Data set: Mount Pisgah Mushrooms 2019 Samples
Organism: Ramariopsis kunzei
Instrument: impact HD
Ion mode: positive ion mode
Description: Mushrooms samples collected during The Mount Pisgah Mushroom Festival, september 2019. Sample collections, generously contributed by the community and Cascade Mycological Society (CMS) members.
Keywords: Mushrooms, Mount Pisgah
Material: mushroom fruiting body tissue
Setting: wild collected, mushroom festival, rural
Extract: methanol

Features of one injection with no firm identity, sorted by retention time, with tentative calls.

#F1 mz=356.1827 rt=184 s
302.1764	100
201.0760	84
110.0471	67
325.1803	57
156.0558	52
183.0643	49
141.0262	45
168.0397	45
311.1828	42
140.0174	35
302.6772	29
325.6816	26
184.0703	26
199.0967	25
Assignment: Fragments with one fitting formula: 168.0397 C6H6N3O3+.

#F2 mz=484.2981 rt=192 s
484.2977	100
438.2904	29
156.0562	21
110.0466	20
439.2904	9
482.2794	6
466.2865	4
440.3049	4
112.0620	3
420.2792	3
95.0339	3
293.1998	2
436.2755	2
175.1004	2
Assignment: Mass differences fit H2O to 466.2865, CH2O2 to 438.2904, CH2O2 + H2O to 420.2792.

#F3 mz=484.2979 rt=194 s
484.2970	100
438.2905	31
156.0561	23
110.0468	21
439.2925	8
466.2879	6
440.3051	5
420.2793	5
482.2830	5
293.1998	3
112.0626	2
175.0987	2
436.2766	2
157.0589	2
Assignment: Mass differences fit H2O to 466.2879, CO2 to 440.3051, CH2O2 to 438.2905, CH2O2 + H2O to 420.2793.

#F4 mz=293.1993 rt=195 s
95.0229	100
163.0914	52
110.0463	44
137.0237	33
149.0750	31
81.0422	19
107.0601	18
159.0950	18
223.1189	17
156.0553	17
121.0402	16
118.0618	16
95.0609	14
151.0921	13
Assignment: Fragments with one fitting formula: 107.0601 C6H7N2+, 95.0609 C5H7N2+.

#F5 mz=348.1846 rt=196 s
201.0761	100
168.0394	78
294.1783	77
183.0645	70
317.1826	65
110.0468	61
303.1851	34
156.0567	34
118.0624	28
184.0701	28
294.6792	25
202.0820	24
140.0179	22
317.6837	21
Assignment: No annotation.

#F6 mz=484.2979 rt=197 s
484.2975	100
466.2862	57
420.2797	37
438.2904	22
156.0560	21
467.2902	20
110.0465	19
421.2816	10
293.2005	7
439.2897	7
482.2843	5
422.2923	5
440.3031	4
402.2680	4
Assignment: Mass differences fit H2O to 466.2862, CH2O2 to 438.2904, CH2O2 + H2O to 420.2797.

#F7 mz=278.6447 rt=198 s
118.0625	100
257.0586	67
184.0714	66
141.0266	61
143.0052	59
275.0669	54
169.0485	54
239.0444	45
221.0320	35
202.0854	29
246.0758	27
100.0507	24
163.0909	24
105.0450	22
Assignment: Unknown.

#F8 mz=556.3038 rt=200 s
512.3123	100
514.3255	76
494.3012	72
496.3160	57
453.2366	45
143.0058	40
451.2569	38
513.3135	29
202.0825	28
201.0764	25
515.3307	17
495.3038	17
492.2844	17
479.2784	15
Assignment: Mass differences fit CO2 to 512.3123, CH2O2 + H2O to 492.2844.

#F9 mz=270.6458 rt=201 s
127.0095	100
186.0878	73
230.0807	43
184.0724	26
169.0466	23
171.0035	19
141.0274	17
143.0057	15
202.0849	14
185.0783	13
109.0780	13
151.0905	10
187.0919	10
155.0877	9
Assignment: No annotation.

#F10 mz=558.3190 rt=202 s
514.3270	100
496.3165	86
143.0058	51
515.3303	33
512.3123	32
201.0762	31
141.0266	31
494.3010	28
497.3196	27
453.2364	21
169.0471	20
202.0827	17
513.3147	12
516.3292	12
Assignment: Mass differences fit CO2 to 514.3270, CH2O2 to 512.3123, CH2O2 + H2O to 494.3010.

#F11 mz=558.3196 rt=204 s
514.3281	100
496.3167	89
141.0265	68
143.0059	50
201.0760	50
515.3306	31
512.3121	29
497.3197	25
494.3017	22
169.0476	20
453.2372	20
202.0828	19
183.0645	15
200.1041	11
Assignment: Mass differences fit CO2 to 514.3281, CH2O2 to 512.3121, CH2O2 + H2O to 494.3017.

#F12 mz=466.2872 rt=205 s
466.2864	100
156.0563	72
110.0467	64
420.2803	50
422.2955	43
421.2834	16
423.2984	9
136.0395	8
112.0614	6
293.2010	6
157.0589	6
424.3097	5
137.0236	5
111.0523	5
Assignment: Mass differences fit CO2 to 422.2955, CH2O2 to 420.2803.

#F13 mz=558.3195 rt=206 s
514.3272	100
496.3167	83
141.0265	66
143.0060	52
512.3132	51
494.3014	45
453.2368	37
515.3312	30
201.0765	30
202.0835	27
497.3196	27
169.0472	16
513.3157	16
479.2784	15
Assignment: Mass differences fit CO2 to 514.3272, CH2O2 to 512.3132, CH2O2 + H2O to 494.3014.

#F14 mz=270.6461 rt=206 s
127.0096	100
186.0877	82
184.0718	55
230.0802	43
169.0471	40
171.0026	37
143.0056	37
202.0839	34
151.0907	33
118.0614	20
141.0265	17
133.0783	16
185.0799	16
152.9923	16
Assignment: Unassigned.

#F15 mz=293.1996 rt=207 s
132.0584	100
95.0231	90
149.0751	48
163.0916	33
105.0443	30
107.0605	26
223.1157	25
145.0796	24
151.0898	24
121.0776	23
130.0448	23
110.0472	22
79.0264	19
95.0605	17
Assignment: Fragments with one fitting formula: 107.0605 C6H7N2+, 105.0443 C6H5N2+, 95.0605 C5H7N2+.

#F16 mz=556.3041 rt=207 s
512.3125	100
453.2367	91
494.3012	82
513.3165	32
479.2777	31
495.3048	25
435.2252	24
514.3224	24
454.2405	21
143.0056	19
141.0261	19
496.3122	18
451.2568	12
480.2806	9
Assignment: Mass differences fit CO2 to 512.3125.

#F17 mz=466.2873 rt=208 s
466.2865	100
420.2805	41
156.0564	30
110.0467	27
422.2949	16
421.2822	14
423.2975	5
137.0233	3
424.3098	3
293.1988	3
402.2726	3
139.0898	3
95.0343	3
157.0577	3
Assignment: Mass differences fit CO2 to 422.2949, CH2O2 to 420.2805.

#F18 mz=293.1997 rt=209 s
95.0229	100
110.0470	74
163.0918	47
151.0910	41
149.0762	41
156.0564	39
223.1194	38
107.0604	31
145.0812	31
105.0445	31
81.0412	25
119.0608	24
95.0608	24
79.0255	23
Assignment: Fragments with one fitting formula: 119.0608 C7H7N2+, 107.0604 C6H7N2+, 105.0445 C6H5N2+, 95.0608 C5H7N2+.

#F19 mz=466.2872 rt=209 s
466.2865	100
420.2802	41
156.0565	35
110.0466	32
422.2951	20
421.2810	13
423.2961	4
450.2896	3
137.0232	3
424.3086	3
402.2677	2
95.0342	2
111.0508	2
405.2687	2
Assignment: Mass differences fit CO2 to 422.2951, CH2O2 to 420.2802.

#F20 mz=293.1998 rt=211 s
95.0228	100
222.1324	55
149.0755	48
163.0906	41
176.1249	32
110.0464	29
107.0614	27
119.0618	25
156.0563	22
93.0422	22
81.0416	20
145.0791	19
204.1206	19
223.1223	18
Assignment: Unknown.

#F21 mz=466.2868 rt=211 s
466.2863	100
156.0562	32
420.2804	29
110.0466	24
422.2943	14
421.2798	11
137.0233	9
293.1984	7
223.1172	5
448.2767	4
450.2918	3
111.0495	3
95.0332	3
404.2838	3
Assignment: Mass differences fit H2O to 448.2767, CO2 to 422.2943, CH2O2 to 420.2804.

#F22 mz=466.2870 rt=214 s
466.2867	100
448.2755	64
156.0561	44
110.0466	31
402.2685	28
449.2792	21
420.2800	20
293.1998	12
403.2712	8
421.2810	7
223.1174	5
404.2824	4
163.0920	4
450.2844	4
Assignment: Mass differences fit H2O to 448.2755, CH2O2 to 420.2800, CH2O2 + H2O to 402.2685.

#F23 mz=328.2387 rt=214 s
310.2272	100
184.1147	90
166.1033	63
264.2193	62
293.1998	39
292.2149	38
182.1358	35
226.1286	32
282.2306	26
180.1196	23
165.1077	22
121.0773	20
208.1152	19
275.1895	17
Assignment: Mass differences fit H2O to 310.2272.

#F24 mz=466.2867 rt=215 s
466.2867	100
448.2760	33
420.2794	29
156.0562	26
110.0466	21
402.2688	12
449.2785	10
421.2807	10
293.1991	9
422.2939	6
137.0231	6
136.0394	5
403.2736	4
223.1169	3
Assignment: Mass differences fit H2O to 448.2760, CH2O2 to 420.2794, CH2O2 + H2O to 402.2688.

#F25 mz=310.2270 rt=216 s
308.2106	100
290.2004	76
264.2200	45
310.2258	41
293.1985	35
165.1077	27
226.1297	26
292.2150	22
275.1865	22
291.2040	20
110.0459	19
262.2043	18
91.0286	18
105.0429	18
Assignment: Mass differences fit H2O to 292.2150, CH2O2 to 264.2200. Fragments with one fitting formula: 91.0286 C5H3N2+.

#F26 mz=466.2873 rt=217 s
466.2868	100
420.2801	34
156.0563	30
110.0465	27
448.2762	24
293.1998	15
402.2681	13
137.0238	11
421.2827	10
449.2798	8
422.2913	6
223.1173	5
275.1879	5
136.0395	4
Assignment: Mass differences fit H2O to 448.2762, CH2O2 to 420.2801.

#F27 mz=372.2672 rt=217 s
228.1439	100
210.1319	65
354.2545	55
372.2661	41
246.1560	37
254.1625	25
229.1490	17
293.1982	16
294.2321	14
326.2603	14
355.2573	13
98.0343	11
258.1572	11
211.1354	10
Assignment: Mass differences fit H2O to 354.2545, CH2O2 to 326.2603. Fragments with one fitting formula: 98.0343 C3H4N3O+.

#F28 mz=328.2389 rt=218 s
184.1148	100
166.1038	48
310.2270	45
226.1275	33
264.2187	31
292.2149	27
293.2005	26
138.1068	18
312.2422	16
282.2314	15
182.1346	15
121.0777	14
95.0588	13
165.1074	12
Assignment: Mass differences fit H2O to 310.2270, CH2O2 to 282.2314.

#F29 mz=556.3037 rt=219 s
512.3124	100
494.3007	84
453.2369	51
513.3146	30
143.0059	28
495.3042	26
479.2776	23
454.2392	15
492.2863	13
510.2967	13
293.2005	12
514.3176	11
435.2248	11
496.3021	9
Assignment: Mass differences fit CO2 to 512.3124, CH2O2 to 510.2967, CH2O2 + H2O to 492.2863.
